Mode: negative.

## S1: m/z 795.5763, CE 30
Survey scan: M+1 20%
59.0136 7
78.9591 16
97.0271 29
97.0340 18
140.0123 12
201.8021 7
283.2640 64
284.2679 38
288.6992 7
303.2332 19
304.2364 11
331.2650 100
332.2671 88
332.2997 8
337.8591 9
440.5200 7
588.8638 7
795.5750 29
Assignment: [M-H]- of PE 40:4, C45H82NO8P. The selected precursor is its M+1 isotope peak. (p = 0.92). tR 14.3 min.

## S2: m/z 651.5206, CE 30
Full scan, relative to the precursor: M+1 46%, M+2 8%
59.0137 100 C2H3O2-
64.9135 4
97.0316 16
174.1970 4
232.9755 5
244.9750 5
343.2680 4
343.7967 4
366.7942 4
370.4242 4
381.7386 4
543.2662 4
Assignment: Ion formula probably C39H71O7-. A better scan would help confirm this. (p = 0.71). tR 14.5 min.

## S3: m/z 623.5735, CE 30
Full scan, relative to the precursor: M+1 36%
59.0137 100 C2H3O2-
97.0302 27 C5H5O2-
232.9750 9
244.9769 10
297.2908 8 C18H37N2O-
335.9208 5
403.4350 6
436.9984 5
444.1172 5
563.5529 18 C36H71N2O2- (C2H4O2 lost)
Assignment: Ion C38H75N2O4-, likely [M+CH3COO]- of C36H72N2O2; structure open. (p = 0.77). tR 14.5 min.
Ranked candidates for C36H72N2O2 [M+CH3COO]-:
  N-[2-(hexadecanoylamino)ethyl]octadecanamide, CCCCCCCCCCCCCCCCCC(=O)NCCNC(=O)CCCCCCCCCCCCCCC 0.46
  not listed 0.54

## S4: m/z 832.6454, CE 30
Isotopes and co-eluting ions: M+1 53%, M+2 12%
59.0137 13 C2H3O2-
97.0278 3
281.2486 100 C18H33O2-
309.2800 33 C20H37O2-
494.3636 4
758.6093 34 C43H85NO7P- (C3H6O2 lost)
Assignment: A weak lead: PC O-36:1, C44H88NO7P, [M+CH3COO]-. (p = 0.54). tR 14.5 min.

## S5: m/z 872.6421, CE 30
78.9591 72 O3P-
96.9697 4 H2O4P-
97.0309 8
122.9855 4
152.9960 25 C3H6O5P-
168.0432 51 C4H11NO4P-
169.0467 4
281.2487 59 C18H33O2-
283.2650 4
307.2648 9 C20H35O2-
309.2800 27 C20H37O2-
367.3585 44 C24H47O2-
417.2390 4
503.3505 13 C27H52O6P-
521.3608 5 C27H54O7P-
785.6107 25
797.6581 7
798.6627 100
872.6436 7 precursor
Assignment: The ion is C48H91NO10P-. Likely class: Glycerophospholipids. (p = 0.97) The spectrum may be mixed. tR 14.5 min.

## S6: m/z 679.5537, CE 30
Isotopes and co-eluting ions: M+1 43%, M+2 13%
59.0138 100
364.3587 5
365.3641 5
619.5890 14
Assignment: Tentative formulas, best first: C42H71N4O3-, score 0.14. Small ions: 59.0138 C2H3O2-. tR 14.6 min.

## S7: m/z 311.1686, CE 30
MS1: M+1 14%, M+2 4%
59.0137 1 C2H3O2-
97.0320 1
102.1362 1
183.0119 4 C8H7O3S- (C9H20 lost)
311.1688 100 precursor
Assignment: Ion formula probably C17H27O3S-. (p = 0.53). tR 14.7 min.
Ranked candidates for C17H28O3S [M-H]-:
  C11-LAS, CCCCCCC(CCCC)c1ccc(S(=O)(=O)O)cc1 0.16
  4-undecan-3-ylbenzenesulfonic acid, CCCCCCCCC(CC)c1ccc(S(=O)(=O)O)cc1 0.03
  4-undecylbenzenesulfonic acid, CCCCCCCCCCCc1ccc(S(=O)(=O)O)cc1 0.03
  not listed 0.78

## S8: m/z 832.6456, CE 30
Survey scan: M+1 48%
59.0137 17 C2H3O2-
97.0273 5
281.2486 100 C18H33O2-
309.2799 35 C20H37O2-
494.3630 6 C25H53NO6P-
758.6102 36
Assignment: A weak lead: PC O-36:1, C44H88NO7P, [M+CH3COO]-. (p = 0.54). tR 14.7 min.

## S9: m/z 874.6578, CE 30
61.9883 9
78.9591 57 O3P-
88.9685 5
97.0310 5
168.0432 53 C4H11NO4P-
169.0467 4
255.2328 3
281.2484 18 C18H33O2-
283.2646 8 C18H35O2-
309.2802 32 C20H37O2-
311.2951 5 C20H39O2-
337.3105 6 C22H41O2-
799.6699 6
800.6777 100
Assignment: Ion formula probably C48H93NO10P-. (p = 0.77) The spectrum may be mixed. tR 14.7 min.

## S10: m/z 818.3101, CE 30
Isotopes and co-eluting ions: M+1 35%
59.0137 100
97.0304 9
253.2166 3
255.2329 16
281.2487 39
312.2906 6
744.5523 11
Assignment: Small ions: 97.0304 C5H5O2-, 59.0137 C2H3O2-. tR 14.8 min.

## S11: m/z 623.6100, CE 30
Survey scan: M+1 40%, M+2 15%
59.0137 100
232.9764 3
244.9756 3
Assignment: Tentative formulas, best first: C39H79N2O3-, score 0.37. Small ions: 59.0137 C2H3O2-. tR 14.9 min.

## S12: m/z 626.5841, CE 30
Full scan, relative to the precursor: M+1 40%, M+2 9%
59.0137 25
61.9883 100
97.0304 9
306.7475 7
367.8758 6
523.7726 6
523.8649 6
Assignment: Tentative formulas, best first: C37H76N3O4-, score 0.09. Small ions: 97.0304 C5H5O2-, 59.0137 C2H3O2-. tR 14.9 min.

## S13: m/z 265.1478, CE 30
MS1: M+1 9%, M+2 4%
96.9601 30 HO4S- (C12H24 lost)
121.0295 17
265.1479 100 precursor
Assignment: Likely Dodecyl sulfate, CCCCCCCCCCCCOS(=O)(=O)O or a close isomer (C12H26O4S, [M-H]-). Likely class: Organic sulfuric acids and derivatives. (p = 0.73). tR 15.0 min.
Ranked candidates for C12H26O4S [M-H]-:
  Dodecyl sulfate, CCCCCCCCCCCCOS(=O)(=O)O 0.73
  not listed 0.27

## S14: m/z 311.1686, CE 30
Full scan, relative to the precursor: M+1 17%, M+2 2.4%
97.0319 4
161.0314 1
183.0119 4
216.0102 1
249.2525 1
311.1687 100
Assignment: The ion is C17H27O3S-. A better scan would help confirm this. tR 15.0 min.

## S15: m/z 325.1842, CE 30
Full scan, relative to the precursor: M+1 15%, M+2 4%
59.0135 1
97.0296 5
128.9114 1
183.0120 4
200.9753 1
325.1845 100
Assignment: Tentative formulas, best first: C18H29O3S-, score 0.76. The first would be C18H30O3S as [M-H]-. Assuming C18H29O3S-: fragment formulas: 183.0120 C8H7O3S-, 97.0296 C5H5O2-, 59.0135 C2H3O2-. tR 15.0 min.

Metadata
Organism or sample type: Mus musculus
Instrument: Thermo Q Exactive Plus Orbitrap
Strain: N2A Piezo1 knockout cell line
Material: Neuro2A cells
Method: negative ionization, reversed phase lipidomics
Time: 48 hours after transfection
Sample metadata: chromatography: Reversed phase; Agilent InfinityLab Poroshell 120 EC-C18 (100 x 3mm,2.7um)
Project: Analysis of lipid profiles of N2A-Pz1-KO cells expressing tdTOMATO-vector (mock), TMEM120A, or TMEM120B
